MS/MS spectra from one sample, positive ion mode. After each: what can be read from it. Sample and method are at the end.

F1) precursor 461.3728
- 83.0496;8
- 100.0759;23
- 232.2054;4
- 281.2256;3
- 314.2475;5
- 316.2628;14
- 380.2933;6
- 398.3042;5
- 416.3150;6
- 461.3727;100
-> Precursor loses C2H7N to 416.3150. [M+H]+ of C28H48N2O3; a weak lead is CC=C(C)C(=O)NC1C(O)CC2(C)C(CCC3C2CCC2(C)C3CCC2C(C)N(C)C)C1O or something close to it. Likely class: Steroids and steroid derivatives. tR 287 s.
Possible structures for C28H48N2O3 [M+H]+ (probability): 14% CC=C(C)C(=O)NC1C(O)CC2(C)C(CCC3C2CCC2(C)C3CCC2C(C)N(C)C)C1O; 86% not listed

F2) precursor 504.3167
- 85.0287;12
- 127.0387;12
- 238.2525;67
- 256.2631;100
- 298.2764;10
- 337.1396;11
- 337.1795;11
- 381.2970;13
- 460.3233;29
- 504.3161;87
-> Best ion formula, uncertain: C25H46NO9+. A better scan would help confirm this. tR 303 s.

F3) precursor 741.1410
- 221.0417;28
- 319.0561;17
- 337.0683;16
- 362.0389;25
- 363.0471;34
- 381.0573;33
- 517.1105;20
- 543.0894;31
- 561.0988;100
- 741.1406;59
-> Likely Salvianolic acid B, O=C(C=Cc1ccc(O)c2c1C(C(=O)OC(Cc1ccc(O)c(O)c1)C(=O)O)C(c1ccc(O)c(O)c1)O2)OC(Cc1ccc(O)c(O)c1)C(=O)O or a close isomer (C36H30O16, [M+Na]+). Likely class: 2-arylbenzofuran flavonoids. tR 318 s.
Possible structures for C36H30O16 [M+Na]+ (probability): 39% Salvianolic acid B, O=C(C=Cc1ccc(O)c2c1C(C(=O)OC(Cc1ccc(O)c(O)c1)C(=O)O)C(c1ccc(O)c(O)c1)O2)OC(Cc1ccc(O)c(O)c1)C(=O)O; 9% O=C(C=Cc1cc(O)c2c(c1)C(C(=O)OC(Cc1ccc(O)c(O)c1)C(=O)O)C(c1ccc(O)c(O)c1)O2)OC(Cc1ccc(O)c(O)c1)C(=O)O; 5% Rabdosiin, O=C(OC(Cc1ccc(O)c(O)c1)C(=O)O)C1=Cc2cc(O)c(O)cc2C(c2ccc(O)c(O)c2)C1C(=O)OC(Cc1ccc(O)c(O)c1)C(=O)O; 5% Salvianolic acid E, O=C(C=Cc1ccc(O)c(O)c1C(=Cc1ccc(O)c(O)c1)C(=O)OC(Cc1ccc(O)c(O)c1)C(=O)O)OC(Cc1ccc(O)c(O)c1)C(=O)O; 42% not listed

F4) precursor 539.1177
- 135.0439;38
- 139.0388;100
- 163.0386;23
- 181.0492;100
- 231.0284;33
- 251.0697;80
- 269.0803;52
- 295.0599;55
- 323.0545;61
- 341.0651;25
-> Likely O=C(O)C=Cc1ccc(O)c2c1C(C(=O)OC(Cc1ccc(O)c(O)c1)C(=O)O)C(c1ccc(O)c(O)c1)O2 or a close isomer (C27H22O12, [M+H]+). tR 315 s.
Possible structures for C27H22O12 [M+H]+ (probability): 14% O=C(O)C=Cc1ccc(O)c2c1C(C(=O)OC(Cc1ccc(O)c(O)c1)C(=O)O)C(c1ccc(O)c(O)c1)O2; 7% Lithospermic acid, O=C(C=Cc1ccc(O)c2c1C(C(=O)O)C(c1ccc(O)c(O)c1)O2)OC(Cc1ccc(O)c(O)c1)C(=O)O; 5% O=C(OC(Cc1ccc(O)c(O)c1)C(=O)O)C1=Cc2cc(O)c(O)cc2C(c2ccc(O)c(O)c2)C1C(=O)O; 74% not listed

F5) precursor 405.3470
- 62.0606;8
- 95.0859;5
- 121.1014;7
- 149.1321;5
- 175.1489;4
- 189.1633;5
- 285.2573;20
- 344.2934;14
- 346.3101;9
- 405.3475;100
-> Likely formula C25H44N2O2 ([M+H]+, ion C25H45N2O2+). Likely class: Steroids and steroid derivatives. tR 317 s.
Possible structures for C25H44N2O2 [M+H]+ (probability): 13% CC(=O)NC1CCC2(C)C(CCC3C2CCC2(C)C3CCC2C(C)[N+](C)(C)[O-])C1 (in silico); 8% CC(=O)NC(C)C1CCC2C3CCC4CC([N+](C)(C)[O-])CCC4(C)C3CCC12C (in silico); 79% not listed

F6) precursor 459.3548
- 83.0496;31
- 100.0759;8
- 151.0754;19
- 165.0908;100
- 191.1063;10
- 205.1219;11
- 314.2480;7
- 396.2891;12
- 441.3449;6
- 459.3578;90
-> Small ions: 151.0754 C9H11O2+, 100.0759 C5H10NO+, 83.0496 C5H7O+. No formula scored well. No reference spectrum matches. tR 312 s.

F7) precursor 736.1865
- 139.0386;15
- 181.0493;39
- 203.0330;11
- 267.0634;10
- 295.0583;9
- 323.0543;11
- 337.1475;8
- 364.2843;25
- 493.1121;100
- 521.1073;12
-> Likely Salvianolic acid B, O=C(C=Cc1ccc(O)c2c1C(C(=O)OC(Cc1ccc(O)c(O)c1)C(=O)O)C(c1ccc(O)c(O)c1)O2)OC(Cc1ccc(O)c(O)c1)C(=O)O (C36H30O16, [M+NH4]+). Likely class: 2-arylbenzofuran flavonoids. tR 289 s.
Possible structures for C36H30O16 [M+NH4]+ (probability): 81% Salvianolic acid B, O=C(C=Cc1ccc(O)c2c1C(C(=O)OC(Cc1ccc(O)c(O)c1)C(=O)O)C(c1ccc(O)c(O)c1)O2)OC(Cc1ccc(O)c(O)c1)C(=O)O; 19% not listed

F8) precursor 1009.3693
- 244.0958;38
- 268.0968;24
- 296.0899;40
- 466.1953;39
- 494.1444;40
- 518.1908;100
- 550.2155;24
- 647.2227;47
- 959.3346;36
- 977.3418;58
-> Precursor loses CH4O to 977.3418. No formula scored well. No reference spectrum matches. tR 318 s.

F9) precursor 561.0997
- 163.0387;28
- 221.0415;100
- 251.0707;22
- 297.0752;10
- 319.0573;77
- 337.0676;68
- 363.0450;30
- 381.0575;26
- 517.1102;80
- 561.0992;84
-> Precursor loses CO2 to 517.1102. Likely Lithospermic acid, O=C(C=Cc1ccc(O)c2c1C(C(=O)O)C(c1ccc(O)c(O)c1)O2)OC(Cc1ccc(O)c(O)c1)C(=O)O or a close isomer (C27H22O12, [M+Na]+). tR 309 s.
Possible structures for C27H22O12 [M+Na]+ (probability): 10% Lithospermic acid, O=C(C=Cc1ccc(O)c2c1C(C(=O)O)C(c1ccc(O)c(O)c1)O2)OC(Cc1ccc(O)c(O)c1)C(=O)O; 4% O=C(O)C=Cc1ccc(O)c2c1C(C(=O)OC(Cc1ccc(O)c(O)c1)C(=O)O)C(c1ccc(O)c(O)c1)O2; 86% not listed

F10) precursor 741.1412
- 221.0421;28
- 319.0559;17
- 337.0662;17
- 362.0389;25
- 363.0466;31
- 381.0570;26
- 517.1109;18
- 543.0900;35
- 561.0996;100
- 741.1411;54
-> Likely Salvianolic acid B, O=C(C=Cc1ccc(O)c2c1C(C(=O)OC(Cc1ccc(O)c(O)c1)C(=O)O)C(c1ccc(O)c(O)c1)O2)OC(Cc1ccc(O)c(O)c1)C(=O)O or a close isomer (C36H30O16, [M+Na]+). Likely class: 2-arylbenzofuran flavonoids. tR 315 s.
Possible structures for C36H30O16 [M+Na]+ (probability): 40% Salvianolic acid B, O=C(C=Cc1ccc(O)c2c1C(C(=O)OC(Cc1ccc(O)c(O)c1)C(=O)O)C(c1ccc(O)c(O)c1)O2)OC(Cc1ccc(O)c(O)c1)C(=O)O; 9% O=C(C=Cc1cc(O)c2c(c1)C(C(=O)OC(Cc1ccc(O)c(O)c1)C(=O)O)C(c1ccc(O)c(O)c1)O2)OC(Cc1ccc(O)c(O)c1)C(=O)O; 5% Rabdosiin, O=C(OC(Cc1ccc(O)c(O)c1)C(=O)O)C1=Cc2cc(O)c(O)cc2C(c2ccc(O)c(O)c2)C1C(=O)OC(Cc1ccc(O)c(O)c1)C(=O)O; 5% Salvianolic acid E, O=C(C=Cc1ccc(O)c(O)c1C(=Cc1ccc(O)c(O)c1)C(=O)OC(Cc1ccc(O)c(O)c1)C(=O)O)OC(Cc1ccc(O)c(O)c1)C(=O)O; 41% not listed

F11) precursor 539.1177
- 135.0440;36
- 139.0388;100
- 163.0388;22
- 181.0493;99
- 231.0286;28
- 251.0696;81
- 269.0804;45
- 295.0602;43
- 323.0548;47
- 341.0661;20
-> Likely O=C(O)C=Cc1ccc(O)c2c1C(C(=O)OC(Cc1ccc(O)c(O)c1)C(=O)O)C(c1ccc(O)c(O)c1)O2 or a close isomer (C27H22O12, [M+H]+). tR 318 s.
Possible structures for C27H22O12 [M+H]+ (probability): 14% O=C(O)C=Cc1ccc(O)c2c1C(C(=O)OC(Cc1ccc(O)c(O)c1)C(=O)O)C(c1ccc(O)c(O)c1)O2; 7% Lithospermic acid, O=C(C=Cc1ccc(O)c2c1C(C(=O)O)C(c1ccc(O)c(O)c1)O2)OC(Cc1ccc(O)c(O)c1)C(=O)O; 5% O=C(OC(Cc1ccc(O)c(O)c1)C(=O)O)C1=Cc2cc(O)c(O)cc2C(c2ccc(O)c(O)c2)C1C(=O)O; 74% not listed

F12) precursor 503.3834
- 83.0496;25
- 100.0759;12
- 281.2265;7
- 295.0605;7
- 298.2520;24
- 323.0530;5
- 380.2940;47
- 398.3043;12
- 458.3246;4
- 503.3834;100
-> The ion is C30H51N2O4+. Likely class: Steroids and steroid derivatives. tR 316 s.

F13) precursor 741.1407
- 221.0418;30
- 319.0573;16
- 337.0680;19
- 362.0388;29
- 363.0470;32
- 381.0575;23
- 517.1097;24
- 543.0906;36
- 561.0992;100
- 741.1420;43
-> Likely Salvianolic acid B, O=C(C=Cc1ccc(O)c2c1C(C(=O)OC(Cc1ccc(O)c(O)c1)C(=O)O)C(c1ccc(O)c(O)c1)O2)OC(Cc1ccc(O)c(O)c1)C(=O)O or a close isomer (C36H30O16, [M+Na]+). Likely class: 2-arylbenzofuran flavonoids. tR 316 s.
Possible structures for C36H30O16 [M+Na]+ (probability): 40% Salvianolic acid B, O=C(C=Cc1ccc(O)c2c1C(C(=O)OC(Cc1ccc(O)c(O)c1)C(=O)O)C(c1ccc(O)c(O)c1)O2)OC(Cc1ccc(O)c(O)c1)C(=O)O; 9% O=C(C=Cc1cc(O)c2c(c1)C(C(=O)OC(Cc1ccc(O)c(O)c1)C(=O)O)C(c1ccc(O)c(O)c1)O2)OC(Cc1ccc(O)c(O)c1)C(=O)O; 5% Rabdosiin, O=C(OC(Cc1ccc(O)c(O)c1)C(=O)O)C1=Cc2cc(O)c(O)cc2C(c2ccc(O)c(O)c2)C1C(=O)OC(Cc1ccc(O)c(O)c1)C(=O)O; 5% Salvianolic acid E, O=C(C=Cc1ccc(O)c(O)c1C(=Cc1ccc(O)c(O)c1)C(=O)OC(Cc1ccc(O)c(O)c1)C(=O)O)OC(Cc1ccc(O)c(O)c1)C(=O)O; 41% not listed

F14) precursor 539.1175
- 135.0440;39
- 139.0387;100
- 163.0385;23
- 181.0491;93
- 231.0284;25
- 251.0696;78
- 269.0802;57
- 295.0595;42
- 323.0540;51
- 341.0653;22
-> Likely O=C(O)C=Cc1ccc(O)c2c1C(C(=O)OC(Cc1ccc(O)c(O)c1)C(=O)O)C(c1ccc(O)c(O)c1)O2 or a close isomer (C27H22O12, [M+H]+). tR 317 s.
Possible structures for C27H22O12 [M+H]+ (probability): 14% O=C(O)C=Cc1ccc(O)c2c1C(C(=O)OC(Cc1ccc(O)c(O)c1)C(=O)O)C(c1ccc(O)c(O)c1)O2; 7% Lithospermic acid, O=C(C=Cc1ccc(O)c2c1C(C(=O)O)C(c1ccc(O)c(O)c1)O2)OC(Cc1ccc(O)c(O)c1)C(=O)O; 5% O=C(OC(Cc1ccc(O)c(O)c1)C(=O)O)C1=Cc2cc(O)c(O)cc2C(c2ccc(O)c(O)c2)C1C(=O)O; 74% not listed

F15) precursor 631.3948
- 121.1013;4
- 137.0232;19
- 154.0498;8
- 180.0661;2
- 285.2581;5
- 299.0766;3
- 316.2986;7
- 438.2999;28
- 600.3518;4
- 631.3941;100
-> Precursor loses CH5N to 600.3518. Best ion formula, uncertain: C35H55N2O8+. tR 303 s.

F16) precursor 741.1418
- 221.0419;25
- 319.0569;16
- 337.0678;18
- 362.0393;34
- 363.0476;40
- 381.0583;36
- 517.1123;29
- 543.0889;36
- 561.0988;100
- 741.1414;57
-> Likely Salvianolic acid B, O=C(C=Cc1ccc(O)c2c1C(C(=O)OC(Cc1ccc(O)c(O)c1)C(=O)O)C(c1ccc(O)c(O)c1)O2)OC(Cc1ccc(O)c(O)c1)C(=O)O or a close isomer (C36H30O16, [M+Na]+). Likely class: 2-arylbenzofuran flavonoids. tR 313 s.
Possible structures for C36H30O16 [M+Na]+ (probability): 39% Salvianolic acid B, O=C(C=Cc1ccc(O)c2c1C(C(=O)OC(Cc1ccc(O)c(O)c1)C(=O)O)C(c1ccc(O)c(O)c1)O2)OC(Cc1ccc(O)c(O)c1)C(=O)O; 9% O=C(C=Cc1cc(O)c2c(c1)C(C(=O)OC(Cc1ccc(O)c(O)c1)C(=O)O)C(c1ccc(O)c(O)c1)O2)OC(Cc1ccc(O)c(O)c1)C(=O)O; 5% Rabdosiin, O=C(OC(Cc1ccc(O)c(O)c1)C(=O)O)C1=Cc2cc(O)c(O)cc2C(c2ccc(O)c(O)c2)C1C(=O)OC(Cc1ccc(O)c(O)c1)C(=O)O; 5% Salvianolic acid E, O=C(C=Cc1ccc(O)c(O)c1C(=Cc1ccc(O)c(O)c1)C(=O)OC(Cc1ccc(O)c(O)c1)C(=O)O)OC(Cc1ccc(O)c(O)c1)C(=O)O; 42% not listed

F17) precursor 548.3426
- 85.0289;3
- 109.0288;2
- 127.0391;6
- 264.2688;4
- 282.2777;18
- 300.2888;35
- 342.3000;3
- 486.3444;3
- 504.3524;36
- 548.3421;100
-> Precursor loses CO2 to 504.3524. Best ion formula, uncertain: C27H50NO10+. Another ion of the same compound would help confirm this. tR 300 s.

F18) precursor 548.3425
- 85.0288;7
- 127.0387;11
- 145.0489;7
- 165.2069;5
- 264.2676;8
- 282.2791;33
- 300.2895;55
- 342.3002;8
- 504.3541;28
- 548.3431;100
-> Precursor loses CO2 to 504.3541. Best ion formula, uncertain: C27H50NO10+. Another ion of the same compound would help confirm this. tR 301 s.

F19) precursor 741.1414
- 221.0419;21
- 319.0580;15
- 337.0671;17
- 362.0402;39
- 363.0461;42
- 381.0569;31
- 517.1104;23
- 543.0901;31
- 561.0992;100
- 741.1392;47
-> Likely Salvianolic acid B, O=C(C=Cc1ccc(O)c2c1C(C(=O)OC(Cc1ccc(O)c(O)c1)C(=O)O)C(c1ccc(O)c(O)c1)O2)OC(Cc1ccc(O)c(O)c1)C(=O)O or a close isomer (C36H30O16, [M+Na]+). Likely class: 2-arylbenzofuran flavonoids. tR 314 s.
Possible structures for C36H30O16 [M+Na]+ (probability): 39% Salvianolic acid B, O=C(C=Cc1ccc(O)c2c1C(C(=O)OC(Cc1ccc(O)c(O)c1)C(=O)O)C(c1ccc(O)c(O)c1)O2)OC(Cc1ccc(O)c(O)c1)C(=O)O; 9% O=C(C=Cc1cc(O)c2c(c1)C(C(=O)OC(Cc1ccc(O)c(O)c1)C(=O)O)C(c1ccc(O)c(O)c1)O2)OC(Cc1ccc(O)c(O)c1)C(=O)O; 5% Rabdosiin, O=C(OC(Cc1ccc(O)c(O)c1)C(=O)O)C1=Cc2cc(O)c(O)cc2C(c2ccc(O)c(O)c2)C1C(=O)OC(Cc1ccc(O)c(O)c1)C(=O)O; 5% Salvianolic acid E, O=C(C=Cc1ccc(O)c(O)c1C(=Cc1ccc(O)c(O)c1)C(=O)OC(Cc1ccc(O)c(O)c1)C(=O)O)OC(Cc1ccc(O)c(O)c1)C(=O)O; 42% not listed

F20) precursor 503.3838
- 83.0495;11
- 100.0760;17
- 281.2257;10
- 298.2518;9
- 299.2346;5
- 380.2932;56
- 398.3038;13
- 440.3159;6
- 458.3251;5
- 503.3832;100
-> The ion is C30H51N2O4+. tR 313 s.

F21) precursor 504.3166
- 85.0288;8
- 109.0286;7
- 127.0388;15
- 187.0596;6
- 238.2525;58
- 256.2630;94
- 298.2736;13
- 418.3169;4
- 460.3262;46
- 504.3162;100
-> Precursor loses CO2 to 460.3262. Best ion formula, uncertain: C25H46NO9+. A better scan would help confirm this. tR 302 s.

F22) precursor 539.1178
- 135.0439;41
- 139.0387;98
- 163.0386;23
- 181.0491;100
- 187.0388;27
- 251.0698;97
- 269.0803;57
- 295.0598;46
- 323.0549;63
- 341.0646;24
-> Likely O=C(O)C=Cc1ccc(O)c2c1C(C(=O)OC(Cc1ccc(O)c(O)c1)C(=O)O)C(c1ccc(O)c(O)c1)O2 or a close isomer (C27H22O12, [M+H]+). tR 320 s.
Possible structures for C27H22O12 [M+H]+ (probability): 14% O=C(O)C=Cc1ccc(O)c2c1C(C(=O)OC(Cc1ccc(O)c(O)c1)C(=O)O)C(c1ccc(O)c(O)c1)O2; 7% Lithospermic acid, O=C(C=Cc1ccc(O)c2c1C(C(=O)O)C(c1ccc(O)c(O)c1)O2)OC(Cc1ccc(O)c(O)c1)C(=O)O; 5% O=C(OC(Cc1ccc(O)c(O)c1)C(=O)O)C1=Cc2cc(O)c(O)cc2C(c2ccc(O)c(O)c2)C1C(=O)O; 74% not listed

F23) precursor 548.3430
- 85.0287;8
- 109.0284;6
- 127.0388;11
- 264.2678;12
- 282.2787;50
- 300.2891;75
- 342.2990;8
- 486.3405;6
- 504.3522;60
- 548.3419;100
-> Small ions: 127.0388 C6H7O3+, 109.0284 C6H5O2+, 85.0287 C4H5O2+. Candidate ion formulas, none certain: C27H50NO10+ (score 0.89, explains 82%). Top candidate: [M+H]+ of C27H49NO10. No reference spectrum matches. tR 298 s.

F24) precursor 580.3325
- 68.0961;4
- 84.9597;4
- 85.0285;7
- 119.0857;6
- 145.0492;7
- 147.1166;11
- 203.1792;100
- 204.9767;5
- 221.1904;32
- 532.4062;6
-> Likely formula C27H46O12 ([M+NH4]+, ion C27H50NO12+). tR 296 s.
Possible structures for C27H46O12 [M+NH4]+ (probability): 20% Atractyloside D, C=C1CC(OC2OC(CO)C(O)C(O)C2O)CC2(C)CCC(C(C)(C)OC3OC(CO)C(O)C(O)C3O)CC12; 80% not listed

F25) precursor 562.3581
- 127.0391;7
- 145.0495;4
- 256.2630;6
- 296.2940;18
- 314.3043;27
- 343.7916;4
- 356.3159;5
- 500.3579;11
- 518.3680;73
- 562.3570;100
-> Precursor loses CO2 to 518.3680. Small ions: 145.0495 C6H9O4+, 127.0391 C6H7O3+. No formula scored well. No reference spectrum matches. tR 301 s.

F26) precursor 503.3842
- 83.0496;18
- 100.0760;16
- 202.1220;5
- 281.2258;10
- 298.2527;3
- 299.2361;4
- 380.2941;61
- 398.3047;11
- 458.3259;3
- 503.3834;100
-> The ion is C30H51N2O4+. tR 311 s.

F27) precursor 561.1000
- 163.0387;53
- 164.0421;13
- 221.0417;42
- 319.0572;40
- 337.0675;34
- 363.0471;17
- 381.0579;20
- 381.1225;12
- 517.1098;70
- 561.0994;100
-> Precursor loses CO2 to 517.1098. Likely Lithospermic acid, O=C(C=Cc1ccc(O)c2c1C(C(=O)O)C(c1ccc(O)c(O)c1)O2)OC(Cc1ccc(O)c(O)c1)C(=O)O or a close isomer (C27H22O12, [M+Na]+). tR 305 s.
Possible structures for C27H22O12 [M+Na]+ (probability): 10% Lithospermic acid, O=C(C=Cc1ccc(O)c2c1C(C(=O)O)C(c1ccc(O)c(O)c1)O2)OC(Cc1ccc(O)c(O)c1)C(=O)O; 4% O=C(O)C=Cc1ccc(O)c2c1C(C(=O)OC(Cc1ccc(O)c(O)c1)C(=O)O)C(c1ccc(O)c(O)c1)O2; 86% not listed

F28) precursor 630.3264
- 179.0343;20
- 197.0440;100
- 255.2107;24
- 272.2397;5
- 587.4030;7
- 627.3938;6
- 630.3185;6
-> Candidate ion formulas, none certain: C34H48NO10+ (score 0.59, explains 72%). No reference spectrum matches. tR 288 s.

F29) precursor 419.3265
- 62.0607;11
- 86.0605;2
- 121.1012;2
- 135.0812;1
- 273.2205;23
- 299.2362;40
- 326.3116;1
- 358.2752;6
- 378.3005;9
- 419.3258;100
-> Best ion formula, uncertain: C25H43N2O3+. tR 294 s.
Possible structures for C25H42N2O3 [M+H]+ (probability): 24% CC(C=NOCCN)=CC1CCC2(O)C3CCC4CC(O)CCC4(C)C3CCC12C; 76% not listed

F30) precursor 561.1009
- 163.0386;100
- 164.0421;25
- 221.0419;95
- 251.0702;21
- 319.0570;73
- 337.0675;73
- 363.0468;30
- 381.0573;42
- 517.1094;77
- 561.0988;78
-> Likely Lithospermic acid, O=C(C=Cc1ccc(O)c2c1C(C(=O)O)C(c1ccc(O)c(O)c1)O2)OC(Cc1ccc(O)c(O)c1)C(=O)O or a close isomer (C27H22O12, [M+Na]+). tR 306 s.
Possible structures for C27H22O12 [M+Na]+ (probability): 10% Lithospermic acid, O=C(C=Cc1ccc(O)c2c1C(C(=O)O)C(c1ccc(O)c(O)c1)O2)OC(Cc1ccc(O)c(O)c1)C(=O)O; 4% O=C(O)C=Cc1ccc(O)c2c1C(C(=O)OC(Cc1ccc(O)c(O)c1)C(=O)O)C(c1ccc(O)c(O)c1)O2; 86% not listed

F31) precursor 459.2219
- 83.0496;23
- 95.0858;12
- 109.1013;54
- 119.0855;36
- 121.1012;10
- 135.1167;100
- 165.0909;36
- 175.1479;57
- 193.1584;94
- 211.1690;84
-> Precursor loses C12H20O10 to 135.1167. [M+H]+ of C22H34O10; a weak lead is CC1=CC(=O)CC(C)(C)C1CCC(C)OC1OC(COC(=O)CC(=O)O)C(O)C(O)C1O or something close to it. Likely class: Fatty Acyls. tR 308 s.
Possible structures for C22H34O10 [M+H]+ (probability): 68% CC1=CC(=O)CC(C)(C)C1CCC(C)OC1OC(COC(=O)CC(=O)O)C(O)C(O)C1O; 32% not listed

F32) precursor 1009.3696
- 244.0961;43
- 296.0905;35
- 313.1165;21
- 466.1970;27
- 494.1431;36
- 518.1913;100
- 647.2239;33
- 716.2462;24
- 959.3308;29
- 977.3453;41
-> Precursor loses CH4O to 977.3453. No formula scored well. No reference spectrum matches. tR 315 s.

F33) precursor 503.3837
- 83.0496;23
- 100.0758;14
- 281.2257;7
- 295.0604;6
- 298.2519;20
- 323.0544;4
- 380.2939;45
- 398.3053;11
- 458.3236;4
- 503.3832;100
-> The ion is C30H51N2O4+. Likely class: Steroids and steroid derivatives. tR 315 s.

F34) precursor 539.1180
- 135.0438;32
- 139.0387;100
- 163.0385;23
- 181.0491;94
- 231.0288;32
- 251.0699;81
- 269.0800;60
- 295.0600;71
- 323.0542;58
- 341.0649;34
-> Likely Lithospermic acid, O=C(C=Cc1ccc(O)c2c1C(C(=O)O)C(c1ccc(O)c(O)c1)O2)OC(Cc1ccc(O)c(O)c1)C(=O)O or a close isomer (C27H22O12, [M+H]+). tR 313 s.
Possible structures for C27H22O12 [M+H]+ (probability): 18% Lithospermic acid, O=C(C=Cc1ccc(O)c2c1C(C(=O)O)C(c1ccc(O)c(O)c1)O2)OC(Cc1ccc(O)c(O)c1)C(=O)O; 11% O=C(O)C=Cc1ccc(O)c2c1C(C(=O)OC(Cc1ccc(O)c(O)c1)C(=O)O)C(c1ccc(O)c(O)c1)O2; 3% O=C(O)C=Cc1ccc(O)c(O)c1C(=Cc1ccc(O)c(O)c1)C(=O)OC(Cc1ccc(O)c(O)c1)C(=O)O; 68% not listed

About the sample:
Organism: Zamioculcas zamiifolia
Mass spectrometer: Orbitrap Fusion
Setting: botanical garden, adult live plants
Material: stem
Project: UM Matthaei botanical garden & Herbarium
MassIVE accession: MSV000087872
